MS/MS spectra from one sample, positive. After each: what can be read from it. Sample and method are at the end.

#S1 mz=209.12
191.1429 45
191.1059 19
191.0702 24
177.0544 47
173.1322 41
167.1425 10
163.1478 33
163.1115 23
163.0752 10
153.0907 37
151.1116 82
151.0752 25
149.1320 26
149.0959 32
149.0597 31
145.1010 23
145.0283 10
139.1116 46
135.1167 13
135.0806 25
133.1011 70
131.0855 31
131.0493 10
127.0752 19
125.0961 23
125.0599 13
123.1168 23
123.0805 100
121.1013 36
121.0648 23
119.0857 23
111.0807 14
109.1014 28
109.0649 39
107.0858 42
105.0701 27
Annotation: No confident formula. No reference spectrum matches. RT 2.0 min.

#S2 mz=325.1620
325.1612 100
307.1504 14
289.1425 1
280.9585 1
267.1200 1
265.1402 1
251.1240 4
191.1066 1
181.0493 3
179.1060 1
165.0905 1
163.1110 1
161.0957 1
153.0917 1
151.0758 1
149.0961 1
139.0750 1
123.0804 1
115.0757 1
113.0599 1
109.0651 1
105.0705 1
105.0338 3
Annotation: Fragments with one fitting formula: 149.0961 C10H13O+, 123.0804 C8H11O+, 113.0599 C6H9O2+, 109.0651 C7H9O+. No confident formula. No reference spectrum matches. RT 2.1 min.

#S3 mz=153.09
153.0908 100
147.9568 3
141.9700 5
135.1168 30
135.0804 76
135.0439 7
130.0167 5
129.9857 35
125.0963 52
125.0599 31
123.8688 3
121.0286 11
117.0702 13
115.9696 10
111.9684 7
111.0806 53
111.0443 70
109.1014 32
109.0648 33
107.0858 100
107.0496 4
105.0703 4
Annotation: Fragments with one fitting formula: 135.0804 C9H11O+, 125.0963 C8H13O+, 125.0599 C7H9O2+, 111.0806 C7H11O+, 111.0443 C6H7O2+, 109.1014 C8H13+, 109.0648 C7H9O+, 107.0858 C8H11+. No confident formula. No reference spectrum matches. RT 1.7 min.

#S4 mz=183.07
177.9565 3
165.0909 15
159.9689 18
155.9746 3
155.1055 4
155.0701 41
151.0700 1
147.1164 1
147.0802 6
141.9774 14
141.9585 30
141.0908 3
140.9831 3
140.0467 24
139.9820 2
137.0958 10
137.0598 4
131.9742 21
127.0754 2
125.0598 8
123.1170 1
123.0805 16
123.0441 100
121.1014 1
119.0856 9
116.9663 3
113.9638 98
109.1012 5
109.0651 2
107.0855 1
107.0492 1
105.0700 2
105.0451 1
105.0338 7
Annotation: Fragments with one fitting formula: 137.0958 C9H13O+, 123.0805 C8H11O+, 119.0856 C9H11+, 109.1012 C8H13+. No confident formula. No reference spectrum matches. RT 1.9 min.

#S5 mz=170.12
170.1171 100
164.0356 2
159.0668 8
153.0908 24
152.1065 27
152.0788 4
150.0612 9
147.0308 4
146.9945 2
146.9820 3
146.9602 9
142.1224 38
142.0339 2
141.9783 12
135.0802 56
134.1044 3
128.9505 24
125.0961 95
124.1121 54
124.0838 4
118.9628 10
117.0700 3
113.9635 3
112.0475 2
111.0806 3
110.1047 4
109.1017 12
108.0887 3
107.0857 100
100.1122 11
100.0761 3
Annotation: Fragments with one fitting formula: 109.1017 C8H13+. No confident formula. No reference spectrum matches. RT 2.0 min.

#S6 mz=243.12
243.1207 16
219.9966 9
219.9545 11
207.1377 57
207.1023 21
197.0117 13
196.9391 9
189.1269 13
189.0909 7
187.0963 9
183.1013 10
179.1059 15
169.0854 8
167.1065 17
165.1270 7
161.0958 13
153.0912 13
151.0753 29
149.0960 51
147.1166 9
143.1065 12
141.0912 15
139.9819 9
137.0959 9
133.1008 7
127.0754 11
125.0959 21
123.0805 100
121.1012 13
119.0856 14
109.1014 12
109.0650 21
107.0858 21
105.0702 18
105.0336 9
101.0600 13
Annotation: Fragments with one fitting formula: 143.1065 C8H15O2+, 133.1008 C10H13+, 119.0856 C9H11+, 107.0858 C8H11+, 105.0702 C8H9+, 101.0600 C5H9O2+. No confident formula. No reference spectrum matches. RT 1.9 min.

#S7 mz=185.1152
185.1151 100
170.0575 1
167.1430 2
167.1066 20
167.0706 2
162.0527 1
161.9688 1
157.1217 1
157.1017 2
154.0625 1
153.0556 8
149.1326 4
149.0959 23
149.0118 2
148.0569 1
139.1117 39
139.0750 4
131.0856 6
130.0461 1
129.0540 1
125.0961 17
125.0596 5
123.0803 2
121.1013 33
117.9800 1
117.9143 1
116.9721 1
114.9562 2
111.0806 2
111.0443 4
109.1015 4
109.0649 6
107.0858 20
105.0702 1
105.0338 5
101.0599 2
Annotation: Fragments with one fitting formula: 139.1117 C9H15O+, 125.0596 C7H9O2+, 123.0803 C8H11O+, 111.0806 C7H11O+, 111.0443 C6H7O2+, 109.0649 C7H9O+. No confident formula. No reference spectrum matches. RT 2.2 min.

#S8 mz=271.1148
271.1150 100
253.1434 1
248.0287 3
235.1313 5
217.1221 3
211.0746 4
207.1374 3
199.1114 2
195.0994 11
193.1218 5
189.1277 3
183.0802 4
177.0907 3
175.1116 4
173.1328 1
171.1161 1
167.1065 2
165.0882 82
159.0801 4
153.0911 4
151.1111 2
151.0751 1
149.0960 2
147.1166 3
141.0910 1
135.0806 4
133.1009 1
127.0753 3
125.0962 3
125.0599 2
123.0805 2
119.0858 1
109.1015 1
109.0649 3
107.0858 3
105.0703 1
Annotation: Fragments with one fitting formula: 135.0806 C9H11O+. No confident formula. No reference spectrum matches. RT 2.2 min.

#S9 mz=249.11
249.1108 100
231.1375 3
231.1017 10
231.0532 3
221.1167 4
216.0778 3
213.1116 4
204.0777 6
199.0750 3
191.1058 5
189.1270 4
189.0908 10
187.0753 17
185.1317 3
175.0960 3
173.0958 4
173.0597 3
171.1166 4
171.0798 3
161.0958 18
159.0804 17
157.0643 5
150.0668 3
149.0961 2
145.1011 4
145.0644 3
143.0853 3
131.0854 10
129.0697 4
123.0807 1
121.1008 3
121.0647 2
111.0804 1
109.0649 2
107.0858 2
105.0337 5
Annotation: Fragments with one fitting formula: 171.1166 C13H15+, 149.0961 C10H13O+, 143.0853 C11H11+, 131.0854 C10H11+, 129.0697 C10H9+, 123.0807 C8H11O+, 121.1008 C9H13+, 121.0647 C8H9O+, 111.0804 C7H11O+, 109.0649 C7H9O+, 107.0858 C8H11+. No confident formula. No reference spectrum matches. RT 2.1 min.

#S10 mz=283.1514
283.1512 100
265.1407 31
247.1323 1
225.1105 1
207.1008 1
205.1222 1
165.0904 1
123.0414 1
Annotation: No confident formula. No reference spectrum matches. RT 1.9 min.

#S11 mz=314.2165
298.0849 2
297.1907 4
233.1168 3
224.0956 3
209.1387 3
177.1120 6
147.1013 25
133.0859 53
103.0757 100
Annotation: Fragments with one fitting formula: 103.0757 C5H11O2+. No confident formula. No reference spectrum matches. RT 1.9 min.

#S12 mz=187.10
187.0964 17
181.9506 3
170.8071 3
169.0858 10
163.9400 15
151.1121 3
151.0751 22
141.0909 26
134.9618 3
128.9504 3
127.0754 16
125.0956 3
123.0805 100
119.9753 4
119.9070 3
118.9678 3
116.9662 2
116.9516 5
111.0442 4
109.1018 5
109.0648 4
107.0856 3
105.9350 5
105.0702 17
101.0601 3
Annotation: Fragments with one fitting formula: 109.1018 C8H13+. No confident formula. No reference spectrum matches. RT 1.7 min.

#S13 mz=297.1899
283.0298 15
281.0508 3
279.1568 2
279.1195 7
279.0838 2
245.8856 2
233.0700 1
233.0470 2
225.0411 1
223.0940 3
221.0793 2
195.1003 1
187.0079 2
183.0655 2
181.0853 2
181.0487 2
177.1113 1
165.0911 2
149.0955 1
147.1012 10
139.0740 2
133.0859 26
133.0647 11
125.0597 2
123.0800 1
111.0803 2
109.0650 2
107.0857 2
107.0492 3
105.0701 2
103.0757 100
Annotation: Fragments with one fitting formula: 147.1012 C7H15O3+, 133.0859 C6H13O3+, 103.0757 C5H11O2+. Often a marker: 133.0859 (polyethylene glycol unit); isomers are possible. No confident formula. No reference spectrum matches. RT 2.0 min.

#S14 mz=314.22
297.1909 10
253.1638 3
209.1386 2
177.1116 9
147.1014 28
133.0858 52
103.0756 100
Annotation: Fragments with one fitting formula: 103.0756 C5H11O2+. No confident formula. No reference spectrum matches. RT 2.0 min.

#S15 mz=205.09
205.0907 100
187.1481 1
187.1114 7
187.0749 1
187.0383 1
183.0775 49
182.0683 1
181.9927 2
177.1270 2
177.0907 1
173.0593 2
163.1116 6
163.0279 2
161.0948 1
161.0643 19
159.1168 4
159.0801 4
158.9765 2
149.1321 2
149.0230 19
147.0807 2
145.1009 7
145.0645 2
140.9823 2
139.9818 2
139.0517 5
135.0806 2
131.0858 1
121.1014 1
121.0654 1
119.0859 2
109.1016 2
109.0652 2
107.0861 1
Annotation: Fragments with one fitting formula: 159.1168 C12H15+, 145.1009 C11H13+. No confident formula. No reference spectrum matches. RT 2.1 min.

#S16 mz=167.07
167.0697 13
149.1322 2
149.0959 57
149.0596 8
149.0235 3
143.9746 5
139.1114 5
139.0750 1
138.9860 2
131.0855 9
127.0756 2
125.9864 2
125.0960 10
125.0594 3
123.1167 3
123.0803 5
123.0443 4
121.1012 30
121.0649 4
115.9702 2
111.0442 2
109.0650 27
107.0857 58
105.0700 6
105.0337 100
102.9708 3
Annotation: Fragments with one fitting formula: 109.0650 C7H9O+, 107.0857 C8H11+, 105.0700 C8H9+. No confident formula. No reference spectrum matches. RT 2.1 min.

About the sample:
Organisms in the study include: Homo sapiens, Felis catus
Instrument: qExactive
Method: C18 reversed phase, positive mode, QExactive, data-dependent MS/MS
Extract: 70% methanol swab extract
Project: Fermentation Festival Samples GNPS
